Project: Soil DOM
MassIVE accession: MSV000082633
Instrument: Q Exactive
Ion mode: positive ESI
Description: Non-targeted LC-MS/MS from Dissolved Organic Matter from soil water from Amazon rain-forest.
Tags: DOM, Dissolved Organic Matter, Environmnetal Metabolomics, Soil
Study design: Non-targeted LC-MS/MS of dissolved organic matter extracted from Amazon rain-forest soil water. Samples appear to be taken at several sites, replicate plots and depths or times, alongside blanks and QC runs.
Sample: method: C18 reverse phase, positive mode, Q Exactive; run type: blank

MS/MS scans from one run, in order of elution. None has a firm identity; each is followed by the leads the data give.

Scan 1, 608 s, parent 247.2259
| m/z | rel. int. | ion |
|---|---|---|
| 85.1010 | 100 | C6H13+ |
| 89.0595 | 45 |  |
| 107.0699 | 38 | C4H11O3+ |
| 124.0867 | 3 |  |
What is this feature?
Tentatively 2-(2-decoxyethoxy)ethanol, CCCCCCCCCCOCCOCCO or a related isomer (C14H30O3, [M+H]+). Class: Organooxygen compounds. Confidence 0.61.
Ranked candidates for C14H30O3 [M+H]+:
2-(2-decoxyethoxy)ethanol, CCCCCCCCCCOCCOCCO (0.61)
2-[2-(8-methylnonoxy)ethoxy]ethanol, CC(C)CCCCCCCOCCOCCO (0.05)
not listed (0.34)

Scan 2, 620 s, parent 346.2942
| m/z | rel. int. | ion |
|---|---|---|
| 90.9763 | 15 |  |
| 95.0852 | 51 | C7H11+ |
| 97.0646 | 13 | C6H9O+ |
| 107.0851 | 31 | C8H11+ |
| 109.1008 | 28 | C8H13+ |
| 121.0856 | 39 | C5H13O3+ |
| 121.1004 | 21 | C9H13+ |
| 135.1163 | 100 | C10H15+ |
| 153.1269 | 22 | C10H17O+ |
| 191.1788 | 27 |  |
Identity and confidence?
C19H40NO4+; most likely C19H36O4 as [M+NH4]+. No structure assigned. Confidence 0.71.

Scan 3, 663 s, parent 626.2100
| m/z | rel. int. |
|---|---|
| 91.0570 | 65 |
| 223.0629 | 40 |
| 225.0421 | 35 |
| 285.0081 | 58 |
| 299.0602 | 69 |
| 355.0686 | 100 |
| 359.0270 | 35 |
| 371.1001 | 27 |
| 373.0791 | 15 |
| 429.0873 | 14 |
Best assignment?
Likely siloxane background ion. Confidence 0.95.

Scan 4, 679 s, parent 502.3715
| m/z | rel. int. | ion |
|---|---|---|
| 95.0852 | 100 | C7H11+ |
| 127.1114 | 33 | C8H15O+ |
| 159.1008 | 5 | C8H15O3+ |
| 267.2549 | 4 |  |
| 327.2510 | 92 | C19H35O4+ |
| 341.2315 | 58 | C19H33O5+ |
What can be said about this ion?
Ion formula probably C27H52NO7+.

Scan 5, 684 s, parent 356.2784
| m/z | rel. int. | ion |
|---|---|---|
| 150.0666 | 8 |  |
| 161.0954 | 70 | C11H13O+ |
| 175.1110 | 4 | C12H15O+ |
| 176.1190 | 18 | C12H16O+• |
| 177.0903 | 30 | C11H13O2+ |
| 249.1837 | 100 |  |
Which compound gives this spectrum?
Ion formula probably C20H38NO4+. Confidence 0.78.

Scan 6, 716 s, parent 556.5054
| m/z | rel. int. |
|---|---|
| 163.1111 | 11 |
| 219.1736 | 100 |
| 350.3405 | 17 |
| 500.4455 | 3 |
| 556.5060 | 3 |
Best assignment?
Ranked ion formulas (unconfirmed): C37H66NO2+, score 0.80. Top candidate: [M+H]+ of C37H65NO2. Assuming C37H66NO2+: main product ions: 350.3405 C23H44NO+, 219.1736 C15H23O+, 163.1111 C11H15O+. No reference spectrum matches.

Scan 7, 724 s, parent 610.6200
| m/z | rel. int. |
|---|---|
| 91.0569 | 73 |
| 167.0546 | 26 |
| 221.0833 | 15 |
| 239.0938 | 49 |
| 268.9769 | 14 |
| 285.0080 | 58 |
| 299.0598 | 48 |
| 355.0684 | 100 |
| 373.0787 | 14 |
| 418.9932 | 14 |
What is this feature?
Likely siloxane background ion. Confidence 0.95.

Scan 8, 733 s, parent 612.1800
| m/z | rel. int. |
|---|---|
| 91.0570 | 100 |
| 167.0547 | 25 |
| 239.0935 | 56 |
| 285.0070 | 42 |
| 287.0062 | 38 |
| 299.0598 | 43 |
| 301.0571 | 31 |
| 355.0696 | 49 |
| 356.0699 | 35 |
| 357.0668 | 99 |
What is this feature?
No formula scored well. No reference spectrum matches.

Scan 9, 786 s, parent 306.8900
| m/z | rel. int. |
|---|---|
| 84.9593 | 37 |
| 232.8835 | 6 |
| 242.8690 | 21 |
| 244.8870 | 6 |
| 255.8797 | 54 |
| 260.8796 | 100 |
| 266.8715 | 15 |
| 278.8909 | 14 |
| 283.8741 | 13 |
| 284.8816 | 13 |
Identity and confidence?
Likely inorganic or metal-containing ion. Confidence 0.80.

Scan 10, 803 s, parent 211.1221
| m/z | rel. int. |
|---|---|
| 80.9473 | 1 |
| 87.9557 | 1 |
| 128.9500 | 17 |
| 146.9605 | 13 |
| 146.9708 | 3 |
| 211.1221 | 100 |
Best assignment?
Ion formula probably C14H15N2+.
